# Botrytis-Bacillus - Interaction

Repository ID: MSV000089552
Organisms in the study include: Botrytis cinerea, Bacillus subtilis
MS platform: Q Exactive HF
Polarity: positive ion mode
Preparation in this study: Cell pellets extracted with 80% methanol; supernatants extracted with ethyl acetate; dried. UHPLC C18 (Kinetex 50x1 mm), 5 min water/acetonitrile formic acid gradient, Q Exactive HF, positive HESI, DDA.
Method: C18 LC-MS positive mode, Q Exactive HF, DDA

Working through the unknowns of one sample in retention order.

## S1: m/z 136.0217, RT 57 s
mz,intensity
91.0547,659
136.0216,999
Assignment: Tentative composition C7H6NS+.

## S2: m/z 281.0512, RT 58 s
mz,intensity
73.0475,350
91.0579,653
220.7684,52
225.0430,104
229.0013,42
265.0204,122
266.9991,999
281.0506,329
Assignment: Likely siloxane background ion. Confidence 0.95.

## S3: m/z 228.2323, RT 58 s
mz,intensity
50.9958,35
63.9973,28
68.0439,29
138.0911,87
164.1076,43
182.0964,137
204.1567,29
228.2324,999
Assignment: Tentative composition C14H30NO+. A better scan would help confirm this.

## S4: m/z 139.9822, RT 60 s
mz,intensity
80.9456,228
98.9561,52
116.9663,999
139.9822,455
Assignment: Likely inorganic or metal-containing ion. Confidence 0.80.

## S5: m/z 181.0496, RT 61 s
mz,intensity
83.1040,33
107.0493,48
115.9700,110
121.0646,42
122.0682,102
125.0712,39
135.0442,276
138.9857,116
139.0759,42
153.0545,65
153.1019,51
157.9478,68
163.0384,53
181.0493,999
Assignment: The ion is C9H9O4+.

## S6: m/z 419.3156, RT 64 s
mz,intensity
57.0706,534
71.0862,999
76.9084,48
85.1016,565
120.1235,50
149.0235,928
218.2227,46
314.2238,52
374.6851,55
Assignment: C26H43O4+; most likely C26H42O4 as [M+H]+. No structure assigned. Likely class: Benzene and substituted derivatives. Confidence 0.97.
Ranked candidates for C26H42O4 [M+H]+: Diisononyl phthalate, CC(C)CCCCCCOC(=O)c1ccccc1C(=O)OCCCCCCC(C)C: 0.30; Bis(3,5,5-trimethylhexyl) phthalate, CC(CCOC(=O)c1ccccc1C(=O)OCCC(C)CC(C)(C)C)CC(C)(C)C: 0.05; bis(2,4-dimethylheptyl) benzene-1,2-dicarboxylate, CCCC(C)CC(C)COC(=O)c1ccccc1C(=O)OCC(C)CC(C)CCC: 0.03; none of these: 0.62
Peaks: 57.0706 C4H9+; 71.0862 C5H11+; 85.1016 C6H13+; 149.0235 C8H5O3+

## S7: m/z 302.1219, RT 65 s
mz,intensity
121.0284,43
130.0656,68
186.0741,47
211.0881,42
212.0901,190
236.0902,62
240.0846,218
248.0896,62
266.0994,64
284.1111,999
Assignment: Tentative composition C16H17N2O4+. What was isolated is the M+1 isotope of that ion.

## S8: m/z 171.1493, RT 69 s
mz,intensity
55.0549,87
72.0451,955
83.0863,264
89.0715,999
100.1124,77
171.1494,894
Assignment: C9H19N2O+; most likely C9H18N2O as [M+H]+. No structure assigned. Confidence 0.90.
Ranked candidates for C9H18N2O [M+H]+: 3-Cyclohexyl-1,1-dimethylurea, CN(C)C(=O)NC1CCCCC1: 0.28; none of these: 0.72
Peaks: 55.0549 C4H7+; 72.0451 C3H6NO+ loss of C6H13N; 83.0863 C6H11+ loss of C3H8N2O; 89.0715 C3H9N2O+ loss of C6H10; 100.1124 C6H14N+ loss of C3H5NO; 171.1494 C9H19N2O+ (precursor)

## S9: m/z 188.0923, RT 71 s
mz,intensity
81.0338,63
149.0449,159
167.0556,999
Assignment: Likely siloxane background ion. Confidence 0.95.

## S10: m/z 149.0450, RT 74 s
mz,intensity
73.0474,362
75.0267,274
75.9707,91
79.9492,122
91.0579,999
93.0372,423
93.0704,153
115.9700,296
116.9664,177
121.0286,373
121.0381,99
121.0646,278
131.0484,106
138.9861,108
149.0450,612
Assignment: Formula: undetermined. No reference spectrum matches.

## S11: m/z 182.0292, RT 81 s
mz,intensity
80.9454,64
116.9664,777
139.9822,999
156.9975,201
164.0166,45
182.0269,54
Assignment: Likely inorganic or metal-containing ion. Confidence 0.80.

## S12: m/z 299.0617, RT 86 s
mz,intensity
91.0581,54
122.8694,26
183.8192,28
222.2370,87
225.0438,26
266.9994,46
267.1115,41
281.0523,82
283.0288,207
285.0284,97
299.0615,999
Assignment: Likely metal adduct ion. Confidence 0.52.

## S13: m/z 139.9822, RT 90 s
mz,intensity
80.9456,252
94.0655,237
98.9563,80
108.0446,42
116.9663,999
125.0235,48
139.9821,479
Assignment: Likely inorganic or metal-containing ion. Confidence 0.80.

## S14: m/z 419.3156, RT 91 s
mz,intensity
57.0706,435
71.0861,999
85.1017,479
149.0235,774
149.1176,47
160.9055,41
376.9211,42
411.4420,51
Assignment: C26H43O4+; most likely C26H42O4 as [M+H]+. No structure assigned. Likely class: Benzene and substituted derivatives. Confidence 0.97.
Ranked candidates for C26H42O4 [M+H]+: Diisononyl phthalate, CC(C)CCCCCCOC(=O)c1ccccc1C(=O)OCCCCCCC(C)C: 0.30; Bis(3,5,5-trimethylhexyl) phthalate, CC(CCOC(=O)c1ccccc1C(=O)OCCC(C)CC(C)(C)C)CC(C)(C)C: 0.05; bis(2,4-dimethylheptyl) benzene-1,2-dicarboxylate, CCCC(C)CC(C)COC(=O)c1ccccc1C(=O)OCC(C)CC(C)CCC: 0.03; none of these: 0.62
Peaks: 57.0706 C4H9+; 71.0861 C5H11+; 85.1017 C6H13+; 149.0235 C8H5O3+; 149.1176 C7H17O3+

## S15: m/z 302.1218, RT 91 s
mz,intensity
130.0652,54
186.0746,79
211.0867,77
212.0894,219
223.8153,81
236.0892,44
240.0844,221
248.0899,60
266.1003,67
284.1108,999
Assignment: The ion is C16H17N2O4+. What was isolated is the M+1 isotope of that ion.

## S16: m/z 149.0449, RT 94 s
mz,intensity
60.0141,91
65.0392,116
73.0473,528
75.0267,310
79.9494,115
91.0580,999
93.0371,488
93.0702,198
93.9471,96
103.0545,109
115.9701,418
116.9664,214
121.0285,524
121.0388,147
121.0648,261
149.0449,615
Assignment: Formula: undetermined. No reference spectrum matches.

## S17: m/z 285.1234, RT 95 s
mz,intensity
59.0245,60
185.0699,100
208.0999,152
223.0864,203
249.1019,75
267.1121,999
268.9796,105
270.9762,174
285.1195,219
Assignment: The ion is C16H17N2O3+.

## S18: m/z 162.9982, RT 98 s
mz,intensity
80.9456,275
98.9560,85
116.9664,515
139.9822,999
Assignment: Likely inorganic or metal-containing ion. Confidence 0.80.

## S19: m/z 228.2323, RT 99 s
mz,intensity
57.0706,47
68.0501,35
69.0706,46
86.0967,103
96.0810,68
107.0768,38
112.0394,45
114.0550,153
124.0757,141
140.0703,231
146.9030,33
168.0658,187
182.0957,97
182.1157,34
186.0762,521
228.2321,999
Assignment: The ion is C14H30NO+. A better scan would help confirm this.

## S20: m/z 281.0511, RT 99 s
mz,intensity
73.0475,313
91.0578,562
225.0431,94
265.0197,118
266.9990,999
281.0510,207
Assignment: Likely siloxane background ion. Confidence 0.95.

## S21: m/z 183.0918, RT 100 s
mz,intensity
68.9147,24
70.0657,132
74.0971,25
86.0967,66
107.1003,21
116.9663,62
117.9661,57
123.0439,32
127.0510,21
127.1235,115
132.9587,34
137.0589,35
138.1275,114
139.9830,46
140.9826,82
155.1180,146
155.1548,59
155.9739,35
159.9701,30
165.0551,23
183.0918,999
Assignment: Tentative composition C12H11N2+. May be an in-source fragment.

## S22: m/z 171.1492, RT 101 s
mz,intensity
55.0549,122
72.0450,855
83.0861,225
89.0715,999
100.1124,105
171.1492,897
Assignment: C9H19N2O+; most likely C9H18N2O as [M+H]+. No structure assigned. Confidence 0.90.
Ranked candidates for C9H18N2O [M+H]+: 3-Cyclohexyl-1,1-dimethylurea, CN(C)C(=O)NC1CCCCC1: 0.28; none of these: 0.72
Peaks: 55.0549 C4H7+; 72.0450 C3H6NO+ loss of C6H13N; 83.0861 C6H11+ loss of C3H8N2O; 89.0715 C3H9N2O+ loss of C6H10; 100.1124 C6H14N+ loss of C3H5NO; 171.1492 C9H19N2O+ (precursor)
